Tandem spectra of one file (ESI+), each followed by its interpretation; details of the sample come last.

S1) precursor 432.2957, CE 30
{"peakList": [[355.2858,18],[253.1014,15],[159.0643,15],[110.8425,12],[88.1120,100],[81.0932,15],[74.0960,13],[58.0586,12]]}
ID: Tentative composition C22H42NO7+. This scan alone may not settle the call. The spectrum may be mixed. tR 17.6 min.
Peak formulas, by exact mass: 159.0643 C7H11O4+ | 88.1120 C5H14N+ | 74.0960 C4H12N+

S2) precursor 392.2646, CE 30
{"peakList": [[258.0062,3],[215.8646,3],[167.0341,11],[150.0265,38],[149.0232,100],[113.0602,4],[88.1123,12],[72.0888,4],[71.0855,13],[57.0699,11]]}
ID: Tentative composition C19H38NO7+. Another ion of the same compound would help confirm this. The spectrum may be mixed. tR 17.6 min.
Peak formulas, by exact mass: 167.0341 C8H7O4+ | 149.0232 C8H5O3+ | 113.0602 C6H9O2+ | 88.1123 C5H14N+ | 71.0855 C5H11+ | 57.0699 C4H9+

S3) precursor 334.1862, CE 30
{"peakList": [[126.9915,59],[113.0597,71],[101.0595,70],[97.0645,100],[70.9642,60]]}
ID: Tentative composition C15H28NO7+. This scan alone may not settle the call. tR 17.6 min.
Peak formulas, by exact mass: 113.0597 C6H9O2+ | 101.0595 C5H9O2+ | 97.0645 C6H9O+

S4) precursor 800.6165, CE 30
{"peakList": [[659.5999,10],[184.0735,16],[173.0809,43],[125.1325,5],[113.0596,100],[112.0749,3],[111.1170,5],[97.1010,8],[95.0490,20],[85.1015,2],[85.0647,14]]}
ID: Tentative composition C45H87NO8P+. Likely class: Glycerophospholipids. The spectrum may be mixed. tR 17.6 min.
Peak formulas, by exact mass: 184.0735 C5H15NO4P+ | 173.0809 C8H13O4+ | 125.1325 C9H17+ | 113.0596 C6H9O2+ | 111.1170 C8H15+ | 97.1010 C7H13+ | 95.0490 C6H7O+ | 85.0647 C5H9O+

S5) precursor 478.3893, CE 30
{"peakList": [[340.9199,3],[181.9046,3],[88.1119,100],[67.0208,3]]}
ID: Tentative composition C29H52NO4+. Likely class: Steroids and steroid derivatives. tR 17.6 min.
Peak formulas, by exact mass: 88.1119 C5H14N+

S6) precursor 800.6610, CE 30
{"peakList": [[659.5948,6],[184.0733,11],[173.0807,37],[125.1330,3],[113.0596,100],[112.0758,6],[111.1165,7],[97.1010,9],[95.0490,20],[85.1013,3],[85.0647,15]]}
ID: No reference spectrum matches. No formula scored well. Low-mass fragments fit 173.0807 C8H13O4+, 113.0596 C6H9O2+, 112.0758 C6H10NO+, 111.1165 C8H15+, 97.1010 C7H13+, 95.0490 C6H7O+, 85.0647 C5H9O+. tR 17.6 min.

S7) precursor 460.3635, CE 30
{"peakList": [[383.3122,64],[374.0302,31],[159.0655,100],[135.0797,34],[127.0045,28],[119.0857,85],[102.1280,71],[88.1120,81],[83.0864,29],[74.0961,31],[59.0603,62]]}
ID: Tentative composition C25H50NO6+. The spectrum may be mixed. tR 17.6 min.
Peak formulas, by exact mass: 159.0655 C7H11O4+ | 135.0797 C9H11O+ | 119.0857 C9H11+ | 83.0864 C6H11+

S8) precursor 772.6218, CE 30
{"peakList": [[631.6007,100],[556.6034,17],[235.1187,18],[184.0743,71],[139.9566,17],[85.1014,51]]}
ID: Tentative composition C44H87NO7P+. Likely class: Glycerophospholipids. This scan alone may not settle the call. tR 17.6 min.
Peak formulas, by exact mass: 631.6007 C42H79O3+ loss of C2H8NO4P | 85.1014 C6H13+

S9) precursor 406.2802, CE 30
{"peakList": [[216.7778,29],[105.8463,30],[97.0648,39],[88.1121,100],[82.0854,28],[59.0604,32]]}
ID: Tentative composition C20H40NO7+. This scan alone may not settle the call. The spectrum may be mixed. tR 17.6 min.
Peak formulas, by exact mass: 97.0648 C6H9O+ | 88.1121 C5H14N+

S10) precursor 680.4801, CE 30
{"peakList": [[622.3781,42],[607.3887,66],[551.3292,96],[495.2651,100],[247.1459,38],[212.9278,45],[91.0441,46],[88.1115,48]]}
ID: Tentative composition C42H67NO4P+. tR 17.6 min.
Peak formulas, by exact mass: 607.3887 C38H56O4P+ loss of C4H11N | 551.3292 C34H48O4P+ loss of C8H19N | 495.2651 C30H40O4P+ loss of C12H27N | 247.1459 C12H24O3P+

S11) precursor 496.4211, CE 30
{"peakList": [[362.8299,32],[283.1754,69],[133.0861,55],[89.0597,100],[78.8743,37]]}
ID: C26H58NO7+; most likely C26H54O7 as [M+NH4]+. No structure assigned. This scan alone may not settle the call. tR 17.6 min.
Peak formulas, by exact mass: 283.1754 C12H27O7+
Possible structures for C26H54O7 [M+NH4]+ (probability): 3,6,9,12,15,18-Hexaoxadotriacontan-1-ol, CCCCCCCCCCCCCCOCCOCCOCCOCCOCCOCCO (0.34) | not listed (0.66)

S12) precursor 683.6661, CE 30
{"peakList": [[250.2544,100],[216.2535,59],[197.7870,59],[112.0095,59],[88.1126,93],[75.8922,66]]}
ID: Tentative composition C42H87N2O4+. This scan alone may not settle the call. Some main peaks are unassigned, so the spectrum may be mixed. tR 17.6 min.

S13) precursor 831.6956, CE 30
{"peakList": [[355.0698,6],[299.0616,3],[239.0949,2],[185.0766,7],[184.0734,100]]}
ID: A weak lead: SM 42:1;O3, C47H95N2O7P, [M+H]+. This scan alone may not settle the call. The spectrum may be mixed. tR 17.6 min.
Peak formulas, by exact mass: 184.0734 C5H15NO4P+

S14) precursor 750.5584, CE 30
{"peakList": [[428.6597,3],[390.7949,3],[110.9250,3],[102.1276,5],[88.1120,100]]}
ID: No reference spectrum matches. Ranked ion formulas (unconfirmed): C47H77NO4P+ (score 0.28, explains 71%). Low-mass fragments fit 102.1276 C6H16N+, 88.1120 C5H14N+. tR 17.6 min.

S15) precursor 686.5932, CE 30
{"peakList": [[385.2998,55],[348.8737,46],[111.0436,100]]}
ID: Tentative composition C40H80NO7+. This scan alone may not settle the call. tR 17.6 min.

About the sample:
Organism or sample type: Caenorhabditis elegans
Instrument: Thermo Orbitrap ID-X Tribrid
Genotype: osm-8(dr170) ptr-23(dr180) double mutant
Medium: NGM plates with OP50, 51 mM NaCl
Time: day 1 adult
Material: whole worms (day 1 adults)
Method: positive mode lipidomics, C18
Run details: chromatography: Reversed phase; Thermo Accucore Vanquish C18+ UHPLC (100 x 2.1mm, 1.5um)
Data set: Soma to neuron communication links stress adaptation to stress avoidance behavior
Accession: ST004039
